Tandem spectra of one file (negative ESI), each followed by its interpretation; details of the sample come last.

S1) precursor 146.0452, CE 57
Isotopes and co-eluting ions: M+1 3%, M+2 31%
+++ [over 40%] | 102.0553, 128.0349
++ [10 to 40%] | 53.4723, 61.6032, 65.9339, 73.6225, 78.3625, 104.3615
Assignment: Ion C5H8NO4-, likely [M-H]- of C5H9NO4; structure open. Eluted at 0.4 min.
Chance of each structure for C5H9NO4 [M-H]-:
  glutamic acid, NC(CCC(=O)O)C(=O)O 0.48
  threo-beta-Methylaspartic acid, CC(C(=O)O)C(N)C(=O)O 0.07
  3-Aminopentanedioic acid, NC(CC(=O)O)CC(=O)O 0.07
  N-methyl-d-aspartic acid, CNC(CC(=O)O)C(=O)O 0.04
  not listed 0.34
Fragment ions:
  102.0553: C4H8NO2-
  128.0349: C5H6NO3-

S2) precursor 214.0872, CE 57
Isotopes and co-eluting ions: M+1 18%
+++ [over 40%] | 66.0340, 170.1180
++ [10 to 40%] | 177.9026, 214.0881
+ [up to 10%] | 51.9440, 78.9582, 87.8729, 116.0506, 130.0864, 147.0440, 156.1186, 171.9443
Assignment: [M-H]- of C13H13NO2, probably 3-phenyl-2-pyrrolylpropanoic acid, O=C(O)C(Cc1ccccc1)n1cccc1. Eluted at 0.5 min.
Chance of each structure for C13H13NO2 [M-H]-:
  3-phenyl-2-pyrrolylpropanoic acid, O=C(O)C(Cc1ccccc1)n1cccc1 0.78
  not listed 0.22
Fragment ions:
  66.0340: C4H4N- (piece *n1cccc1)
  116.0506: C8H6N-
  147.0440: C9H7O2- (piece *C(Cc1ccccc1)C(=O)O)
  214.0881: C13H12NO2- (precursor)

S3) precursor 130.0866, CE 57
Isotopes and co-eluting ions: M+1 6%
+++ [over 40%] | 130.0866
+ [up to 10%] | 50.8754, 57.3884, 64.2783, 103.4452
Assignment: Ion formula probably C6H12NO2-. This scan alone may not settle the call. Eluted at 0.4 min.

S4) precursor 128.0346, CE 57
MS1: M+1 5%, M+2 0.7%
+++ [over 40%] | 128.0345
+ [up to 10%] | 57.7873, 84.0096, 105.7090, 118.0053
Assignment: Ion formula probably C5H6NO3-. This ion alone may not settle the call. Eluted at 0.4 min.

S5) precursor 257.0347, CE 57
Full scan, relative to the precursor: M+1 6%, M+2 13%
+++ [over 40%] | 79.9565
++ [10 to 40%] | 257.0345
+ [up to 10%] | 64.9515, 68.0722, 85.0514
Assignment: Reads as inorganic or metal-containing ion. Eluted at 0.4 min.

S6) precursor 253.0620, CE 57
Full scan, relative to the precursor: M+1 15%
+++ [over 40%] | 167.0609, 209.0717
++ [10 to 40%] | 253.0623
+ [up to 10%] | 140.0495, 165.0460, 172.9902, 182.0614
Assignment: Tentatively 9H-Pyrido(3,4-b)indole-3-carboxylic acid, 1-acetyl-, CC(=O)c1nc(C(=O)O)cc2c1[nH]c1ccccc12 (C14H10N2O3, [M-H]-). Class: Harmala alkaloids. Eluted at 0.5 min.
Chance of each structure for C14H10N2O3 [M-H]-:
  9H-Pyrido(3,4-b)indole-3-carboxylic acid, 1-acetyl-, CC(=O)c1nc(C(=O)O)cc2c1[nH]c1ccccc12 0.65
  1-acetylpyrido[3,4-b]indole-1-carboxylic acid, CC(=O)C1(C(=O)O)N=CC=C2C1=Nc1ccccc12 0.06
  6-acetyl-9H-pyrido[3,4-b]indole-3-carboxylic acid, CC(=O)c1ccc2[nH]c3cnc(C(=O)O)cc3c2c1 0.03
  not listed 0.26
Fragment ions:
  140.0495: C10H6N-
  167.0609: C11H7N2-
  209.0717: C13H9N2O-
  253.0623: C14H9N2O3- (precursor)

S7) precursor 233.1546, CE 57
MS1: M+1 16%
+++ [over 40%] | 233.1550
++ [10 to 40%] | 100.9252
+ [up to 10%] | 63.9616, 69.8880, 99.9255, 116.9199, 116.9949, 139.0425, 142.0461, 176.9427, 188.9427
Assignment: Ion formula probably C15H21O2-. This scan alone may not settle the call. Eluted at 0.4 min.

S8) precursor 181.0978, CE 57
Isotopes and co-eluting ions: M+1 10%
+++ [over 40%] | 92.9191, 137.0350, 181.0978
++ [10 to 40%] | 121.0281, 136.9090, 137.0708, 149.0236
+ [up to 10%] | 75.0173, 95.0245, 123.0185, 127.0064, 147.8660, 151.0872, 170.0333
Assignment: Ion C9H13N2O2-, likely [M-H]- of C9H14N2O2; structure open. Eluted at 0.5 min.
Chance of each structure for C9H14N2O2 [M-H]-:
  5-pentan-2-yl-1H-pyrimidine-2,4-dione, CCCC(C)c1c[nH]c(=O)[nH]c1=O 0.26
  CCC1(CC)C(=O)NC(=O)N=C1C (in silico) 0.07
  6-methyl-5-(2-methylpropyl)-1H-pyrimidine-2,4-dione, Cc1[nH]c(=O)[nH]c(=O)c1CC(C)C 0.05
  5,5-diethyl-2-methyl-1H-pyrimidine-4,6-dione, CCC1(CC)C(=O)N=C(C)NC1=O 0.03
  not listed 0.59
Fragment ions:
  95.0245: C4H3N2O-
  121.0281: C7H5O2-
  123.0185: C5H3N2O2-
  137.0350: C6H5N2O2-
  137.0708: C7H9N2O-
  151.0872: C8H11N2O-
  181.0978: C9H13N2O2- (precursor)

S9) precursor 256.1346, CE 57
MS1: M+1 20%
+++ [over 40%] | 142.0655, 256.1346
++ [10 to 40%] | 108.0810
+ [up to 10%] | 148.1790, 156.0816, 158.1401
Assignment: Ion formula probably C16H18NO2-. Eluted at 0.4 min.
Fragment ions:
  108.0810: C7H10N-
  142.0655: C10H8N-
  156.0816: C11H10N-
  256.1346: C16H18NO2- (precursor)

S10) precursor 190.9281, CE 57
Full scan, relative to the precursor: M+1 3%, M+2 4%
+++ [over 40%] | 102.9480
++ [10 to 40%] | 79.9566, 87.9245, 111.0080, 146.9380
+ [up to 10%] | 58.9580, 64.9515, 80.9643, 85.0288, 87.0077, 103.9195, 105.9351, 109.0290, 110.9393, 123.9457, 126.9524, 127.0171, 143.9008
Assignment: Reads as inorganic or metal-containing ion. Eluted at 0.4 min.

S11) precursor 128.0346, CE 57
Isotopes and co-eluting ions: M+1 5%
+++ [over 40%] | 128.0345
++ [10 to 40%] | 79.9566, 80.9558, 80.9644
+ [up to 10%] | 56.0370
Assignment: Ion formula probably C5H6NO3-. Eluted at 0.4 min.

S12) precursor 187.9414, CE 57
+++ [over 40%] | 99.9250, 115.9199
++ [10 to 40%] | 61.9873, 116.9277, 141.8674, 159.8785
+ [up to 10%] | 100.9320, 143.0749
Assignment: Reads as inorganic or metal-containing ion. Eluted at 0.4 min.

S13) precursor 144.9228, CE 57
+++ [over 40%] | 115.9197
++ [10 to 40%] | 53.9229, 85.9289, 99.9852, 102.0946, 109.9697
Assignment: Reads as inorganic or metal-containing ion. The spectrum may be mixed. Eluted at 0.4 min.

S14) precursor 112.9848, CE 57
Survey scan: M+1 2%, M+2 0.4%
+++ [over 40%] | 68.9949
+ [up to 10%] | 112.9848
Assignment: [M-H]- of C2HF3O2, probably Trifluoroacetic acid, O=C(O)C(F)(F)F. Class: Carboxylic acids and derivatives. This scan alone may not settle the call. Eluted at 0.4 min.
Chance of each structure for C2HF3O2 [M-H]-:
  Trifluoroacetic acid, O=C(O)C(F)(F)F 0.77
  not listed 0.23
Fragment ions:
  68.9949: CF3-
  112.9848: C2F3O2- (precursor)

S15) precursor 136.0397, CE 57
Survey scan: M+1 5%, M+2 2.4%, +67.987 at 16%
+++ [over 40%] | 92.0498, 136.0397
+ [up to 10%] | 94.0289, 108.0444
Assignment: Ion C7H6NO2-, likely [M-H]- of C7H7NO2; structure open. Eluted at 0.5 min.
Chance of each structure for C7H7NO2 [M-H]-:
  3-Pyridylacetic acid, O=C(O)Cc1cccnc1 0.37
  2-Pyridylacetic acid, O=C(O)Cc1ccccn1 0.08
  not listed 0.55
Fragment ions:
  92.0498: C6H6N-
  94.0289: C5H4NO-
  108.0444: C6H6NO-
  136.0397: C7H6NO2- (precursor)

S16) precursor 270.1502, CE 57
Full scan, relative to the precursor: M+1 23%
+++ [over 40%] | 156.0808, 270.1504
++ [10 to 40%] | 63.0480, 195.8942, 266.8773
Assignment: Ion formula probably C17H20NO2-. This scan alone may not settle the call. Eluted at 0.4 min.

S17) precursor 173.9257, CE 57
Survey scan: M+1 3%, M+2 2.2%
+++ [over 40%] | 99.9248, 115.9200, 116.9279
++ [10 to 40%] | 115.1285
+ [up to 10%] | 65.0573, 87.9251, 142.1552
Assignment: Reads as metal adduct ion. Eluted at 0.4 min.

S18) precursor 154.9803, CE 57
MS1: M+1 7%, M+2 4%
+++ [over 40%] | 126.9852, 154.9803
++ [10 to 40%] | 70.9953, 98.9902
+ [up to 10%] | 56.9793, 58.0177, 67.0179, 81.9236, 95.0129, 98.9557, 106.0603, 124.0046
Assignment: Ion C6H3O3S-, likely [M-H]- of C6H4O3S; structure open. Eluted at 0.4 min.
Chance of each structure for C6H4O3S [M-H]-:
  2-hydroxy-6-sulfanylcyclohexa-2,5-diene-1,4-dione, O=C1C=C(O)C(=O)C(S)=C1 0.19
  2-hydroxy-3-sulfanylcyclohexa-2,5-diene-1,4-dione, O=C1C=CC(=O)C(S)=C1O 0.19
  thieno[3,2-b]furan-2,5-diol, Oc1cc2sc(O)cc2o1 0.04
  not listed 0.58
Fragment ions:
  56.9793: C2HS-
  67.0179: C4H3O-
  70.9953: C3H3S-
  95.0129: C5H3O2-
  98.9902: C4H3OS-
  126.9852: C5H3O2S-
  154.9803: C6H3O3S- (precursor)

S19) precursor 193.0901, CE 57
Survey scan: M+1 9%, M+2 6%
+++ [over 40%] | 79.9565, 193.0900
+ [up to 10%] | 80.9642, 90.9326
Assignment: Tentatively octane-1-sulfonic acid, CCCCCCCCS(=O)(=O)O (C8H18O3S, [M-H]-). Class: Organic sulfonic acids and derivatives. Eluted at 0.5 min.
Chance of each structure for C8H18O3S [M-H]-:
  octane-1-sulfonic acid, CCCCCCCCS(=O)(=O)O 0.66
  not listed 0.34

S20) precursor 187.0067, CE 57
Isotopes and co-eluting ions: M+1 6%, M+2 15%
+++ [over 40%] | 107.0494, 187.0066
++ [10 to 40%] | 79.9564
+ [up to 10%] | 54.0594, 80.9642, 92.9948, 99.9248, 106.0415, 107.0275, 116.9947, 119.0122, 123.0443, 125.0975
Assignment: [M-H]- of C7H8O4S, probably p-Cresol sulfate, Cc1ccc(OS(=O)(=O)O)cc1. Class: Organic sulfuric acids and derivatives. Eluted at 0.4 min.
Chance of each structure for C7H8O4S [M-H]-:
  p-Cresol sulfate, Cc1ccc(OS(=O)(=O)O)cc1 0.72
  o-cresol sulfate, Cc1ccccc1OS(=O)(=O)O 0.05
  not listed 0.23
Fragment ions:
  107.0494: C7H7O- (piece *Oc1ccc(C)cc1)
  187.0066: C7H7O4S- (precursor)

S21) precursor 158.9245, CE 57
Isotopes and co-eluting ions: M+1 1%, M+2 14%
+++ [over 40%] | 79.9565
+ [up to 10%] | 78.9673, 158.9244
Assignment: [M-H]- of CH4O3S3, probably (sulfodisulfanyl)methane, CSSS(=O)(=O)O. Eluted at 0.4 min.
Chance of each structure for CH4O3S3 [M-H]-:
  (sulfodisulfanyl)methane, CSSS(=O)(=O)O 0.74
  not listed 0.26

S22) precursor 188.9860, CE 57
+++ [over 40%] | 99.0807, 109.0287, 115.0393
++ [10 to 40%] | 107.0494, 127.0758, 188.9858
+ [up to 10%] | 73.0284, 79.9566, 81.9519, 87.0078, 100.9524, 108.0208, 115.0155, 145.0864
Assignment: Ion C6H5O5S-, likely [M-H]- of C6H6O5S; structure open. The spectrum may be mixed. Eluted at 0.4 min.

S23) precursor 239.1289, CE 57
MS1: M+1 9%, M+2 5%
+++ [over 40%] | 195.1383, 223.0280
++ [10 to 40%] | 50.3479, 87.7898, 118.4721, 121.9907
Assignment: Ion formula probably C13H19O4-. This scan alone may not settle the call. Much of the strong signal is not assigned to this ion. Eluted at 0.4 min.

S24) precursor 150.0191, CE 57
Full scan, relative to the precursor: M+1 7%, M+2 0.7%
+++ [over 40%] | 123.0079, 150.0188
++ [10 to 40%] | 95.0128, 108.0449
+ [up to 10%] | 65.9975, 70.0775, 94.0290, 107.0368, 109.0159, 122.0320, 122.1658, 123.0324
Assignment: Ion formula probably C7H4NO3-. Eluted at 0.4 min.
Chance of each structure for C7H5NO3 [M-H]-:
  N-(3,6-dioxocyclohexa-1,4-dien-1-yl)formamide, O=CNC1=CC(=O)C=CC1=O 0.07
  1,3-benzoxazole-4,7-diol, Oc1ccc(O)c2ocnc12 0.06
  O=CNC1=CC(=O)C(=O)C=C1 (in silico) 0.05
  1,3-benzoxazole-6,7-diol, Oc1ccc2ncoc2c1O 0.03
  not listed 0.79
Fragment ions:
  94.0290: C5H4NO-
  95.0128: C5H3O2-
  150.0188: C7H4NO3- (precursor)

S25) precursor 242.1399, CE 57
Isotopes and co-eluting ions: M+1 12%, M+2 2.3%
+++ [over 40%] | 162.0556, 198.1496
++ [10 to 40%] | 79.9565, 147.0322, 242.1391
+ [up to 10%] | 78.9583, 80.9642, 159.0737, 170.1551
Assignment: Ion formula probably C12H20NO4-. Eluted at 0.5 min.
Fragment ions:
  162.0556: C9H8NO2-
  170.1551: C10H20NO-
  198.1496: C11H20NO2-
  242.1391: C12H20NO4- (precursor)

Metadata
Mass spectrometer: Thermo Q Exactive HF hybrid Orbitrap
Preparation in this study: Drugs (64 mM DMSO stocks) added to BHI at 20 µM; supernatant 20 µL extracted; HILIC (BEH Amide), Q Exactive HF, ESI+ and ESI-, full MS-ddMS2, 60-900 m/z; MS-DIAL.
Treatment: Quetiapinefumarate
Material: bacterial growth medium
Medium: Brain Heart Infusion
Dose: 20 µM
Run type: medium control
Dataset: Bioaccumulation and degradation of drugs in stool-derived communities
